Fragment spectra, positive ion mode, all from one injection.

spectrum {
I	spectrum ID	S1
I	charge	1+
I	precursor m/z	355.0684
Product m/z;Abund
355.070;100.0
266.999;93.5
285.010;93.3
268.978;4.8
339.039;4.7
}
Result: Reads as siloxane background ion. RT = 1406 s

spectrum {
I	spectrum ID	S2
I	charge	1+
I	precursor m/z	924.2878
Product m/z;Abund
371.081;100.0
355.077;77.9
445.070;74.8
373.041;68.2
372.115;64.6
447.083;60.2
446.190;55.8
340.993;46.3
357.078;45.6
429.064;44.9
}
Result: Reads as siloxane background ion. This scan alone may not settle the call. RT = 1329 s

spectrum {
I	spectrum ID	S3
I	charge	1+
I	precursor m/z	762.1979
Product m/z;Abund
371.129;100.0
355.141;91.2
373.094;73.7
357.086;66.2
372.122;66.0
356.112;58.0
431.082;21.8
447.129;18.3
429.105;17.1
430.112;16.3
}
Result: Reads as siloxane background ion. This scan alone may not settle the call. RT = 1067 s

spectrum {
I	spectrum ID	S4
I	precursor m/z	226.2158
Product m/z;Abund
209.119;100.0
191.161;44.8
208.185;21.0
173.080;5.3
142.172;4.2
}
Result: The ion is C14H28NO+. This scan alone may not settle the call. Some main peaks are unassigned, so the spectrum may be mixed. RT = 578 s

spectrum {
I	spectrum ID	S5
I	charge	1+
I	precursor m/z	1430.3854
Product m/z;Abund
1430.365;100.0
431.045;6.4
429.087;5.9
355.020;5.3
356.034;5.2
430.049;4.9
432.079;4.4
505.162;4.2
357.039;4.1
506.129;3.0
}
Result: Reads as siloxane background ion. This scan alone may not settle the call. RT = 1593 s

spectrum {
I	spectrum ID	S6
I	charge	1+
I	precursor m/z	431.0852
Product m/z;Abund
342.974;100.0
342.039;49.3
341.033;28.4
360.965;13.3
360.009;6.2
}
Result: Formula candidates: C15H19N4O9S+ (score 0.51, explains 75%). The first would be C15H18N4O9S as [M+H]+. RT = 975 s

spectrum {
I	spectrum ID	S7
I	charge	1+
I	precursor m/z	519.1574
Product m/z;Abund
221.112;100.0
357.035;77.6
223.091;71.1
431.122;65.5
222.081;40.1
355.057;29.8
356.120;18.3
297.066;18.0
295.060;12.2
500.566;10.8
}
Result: Reads as siloxane background ion. This scan alone may not settle the call. RT = 928 s

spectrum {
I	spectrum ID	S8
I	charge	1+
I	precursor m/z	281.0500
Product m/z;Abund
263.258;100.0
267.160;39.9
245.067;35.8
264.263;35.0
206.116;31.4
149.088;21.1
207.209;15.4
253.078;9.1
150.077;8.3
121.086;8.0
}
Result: Unassigned. RT = 1220 s

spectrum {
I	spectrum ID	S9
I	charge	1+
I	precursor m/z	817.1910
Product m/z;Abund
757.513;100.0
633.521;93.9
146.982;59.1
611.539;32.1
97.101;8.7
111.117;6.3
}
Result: By mass alone: 111.117 C8H15+, 97.101 C7H13+. RT = 1189 s

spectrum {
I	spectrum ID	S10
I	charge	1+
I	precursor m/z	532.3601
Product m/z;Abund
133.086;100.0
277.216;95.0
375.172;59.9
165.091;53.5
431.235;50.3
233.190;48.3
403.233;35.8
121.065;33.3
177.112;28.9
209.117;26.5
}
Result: By mass alone: 133.086 C6H13O3+, 121.065 C8H9O+. Often a marker: 133.086 (polyethylene glycol unit); isomers are possible. RT = 353 s

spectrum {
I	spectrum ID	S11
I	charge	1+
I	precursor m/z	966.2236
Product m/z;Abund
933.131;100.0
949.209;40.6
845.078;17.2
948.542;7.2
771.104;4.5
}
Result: Reads as siloxane background ion. This scan alone may not settle the call. RT = 1390 s

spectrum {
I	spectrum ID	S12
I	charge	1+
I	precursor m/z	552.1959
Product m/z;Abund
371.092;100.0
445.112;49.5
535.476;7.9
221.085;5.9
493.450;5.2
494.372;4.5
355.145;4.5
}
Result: Formula candidates: C28H30N3O9+ (score 0.08, explains 51%). RT = 843 s

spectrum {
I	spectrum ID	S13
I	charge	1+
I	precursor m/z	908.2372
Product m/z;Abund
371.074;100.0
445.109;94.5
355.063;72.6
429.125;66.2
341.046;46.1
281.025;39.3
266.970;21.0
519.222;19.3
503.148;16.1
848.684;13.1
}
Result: Reads as siloxane background ion. This scan alone may not settle the call. RT = 1245 s

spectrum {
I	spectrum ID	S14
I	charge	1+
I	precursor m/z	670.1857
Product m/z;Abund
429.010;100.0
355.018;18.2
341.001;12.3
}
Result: Reads as siloxane background ion. This scan alone may not settle the call. RT = 1261 s

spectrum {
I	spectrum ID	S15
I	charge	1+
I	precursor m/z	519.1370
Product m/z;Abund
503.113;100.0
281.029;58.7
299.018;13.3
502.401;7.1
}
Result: Reads as siloxane background ion. This scan alone may not settle the call. RT = 1113 s

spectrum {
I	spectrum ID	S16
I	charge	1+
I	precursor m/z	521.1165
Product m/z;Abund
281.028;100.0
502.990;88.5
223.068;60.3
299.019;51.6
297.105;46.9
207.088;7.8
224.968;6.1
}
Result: Reads as siloxane background ion. This scan alone may not settle the call. RT = 733 s

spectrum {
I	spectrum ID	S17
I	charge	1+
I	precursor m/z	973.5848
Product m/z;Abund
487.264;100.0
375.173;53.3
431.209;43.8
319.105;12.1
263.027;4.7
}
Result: Tentative composition C58H87O8P2+. This scan alone may not settle the call. RT = 361 s.
Structure candidates for C29H43O4P [2M+H]+, most likely first: CC(C)(C)c1cc2c(c(C(C)(C)C)c1)OP(=O)(O)Oc1c(cc(C(C)(C)C)cc1C(C)(C)C)C2: 30% | something else: 70%
Peak assignments: 375.173 = C28H23O+ | 431.209 = C21H37O5P2+ | 487.264 = C35H35O2+

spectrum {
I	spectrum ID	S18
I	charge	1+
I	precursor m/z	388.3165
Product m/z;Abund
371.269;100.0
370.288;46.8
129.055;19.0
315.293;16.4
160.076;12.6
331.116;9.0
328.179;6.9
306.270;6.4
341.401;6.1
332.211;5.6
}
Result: By mass alone: 129.055 C6H9O3+. RT = 429 s

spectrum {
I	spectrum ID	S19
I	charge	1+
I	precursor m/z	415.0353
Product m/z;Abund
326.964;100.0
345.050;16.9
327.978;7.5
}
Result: Reads as inorganic or metal-containing ion. This scan alone may not settle the call. RT = 1221 s

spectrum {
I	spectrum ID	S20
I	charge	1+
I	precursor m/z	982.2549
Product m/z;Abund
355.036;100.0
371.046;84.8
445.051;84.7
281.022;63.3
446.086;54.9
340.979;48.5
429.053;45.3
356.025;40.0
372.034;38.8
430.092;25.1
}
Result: Reads as siloxane background ion. This scan alone may not settle the call. RT = 1309 s

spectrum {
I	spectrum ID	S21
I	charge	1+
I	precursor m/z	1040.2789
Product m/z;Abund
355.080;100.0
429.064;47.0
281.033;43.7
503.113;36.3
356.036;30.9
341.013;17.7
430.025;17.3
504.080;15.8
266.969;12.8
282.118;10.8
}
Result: Reads as siloxane background ion. This scan alone may not settle the call. RT = 1487 s

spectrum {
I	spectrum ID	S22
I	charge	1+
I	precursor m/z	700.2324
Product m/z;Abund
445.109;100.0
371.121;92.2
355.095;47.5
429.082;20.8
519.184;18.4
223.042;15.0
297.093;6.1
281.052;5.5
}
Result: Reads as siloxane background ion. This scan alone may not settle the call. RT = 1084 s

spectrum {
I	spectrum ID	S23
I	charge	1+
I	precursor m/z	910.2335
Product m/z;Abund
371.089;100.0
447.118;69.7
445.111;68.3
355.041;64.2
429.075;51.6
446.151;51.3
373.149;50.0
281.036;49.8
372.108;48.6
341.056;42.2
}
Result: Reads as siloxane background ion. This scan alone may not settle the call. RT = 1245 s

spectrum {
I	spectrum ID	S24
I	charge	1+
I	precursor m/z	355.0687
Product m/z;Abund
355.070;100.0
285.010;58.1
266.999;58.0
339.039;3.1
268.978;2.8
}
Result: Reads as siloxane background ion. RT = 1293 s

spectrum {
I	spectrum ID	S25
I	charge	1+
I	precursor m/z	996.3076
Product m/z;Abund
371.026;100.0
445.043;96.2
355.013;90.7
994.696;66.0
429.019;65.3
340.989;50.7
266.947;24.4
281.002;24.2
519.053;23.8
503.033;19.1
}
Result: Reads as siloxane background ion. This scan alone may not settle the call. RT = 1374 s

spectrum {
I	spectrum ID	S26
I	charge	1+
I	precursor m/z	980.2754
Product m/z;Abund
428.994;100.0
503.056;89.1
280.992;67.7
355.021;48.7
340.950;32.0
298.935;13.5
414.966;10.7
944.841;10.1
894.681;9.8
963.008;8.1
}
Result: Reads as siloxane background ion. This scan alone may not settle the call. RT = 1489 s

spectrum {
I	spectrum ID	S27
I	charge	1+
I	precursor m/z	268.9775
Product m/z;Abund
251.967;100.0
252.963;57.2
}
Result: Reads as inorganic or metal-containing ion. RT = 1219 s

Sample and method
Organism or sample type: Homo sapiens
Study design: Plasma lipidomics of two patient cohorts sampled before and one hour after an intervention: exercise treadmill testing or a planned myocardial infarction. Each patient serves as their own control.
Extract: modified Folch chloroform/methanol
Material: plasma
Method: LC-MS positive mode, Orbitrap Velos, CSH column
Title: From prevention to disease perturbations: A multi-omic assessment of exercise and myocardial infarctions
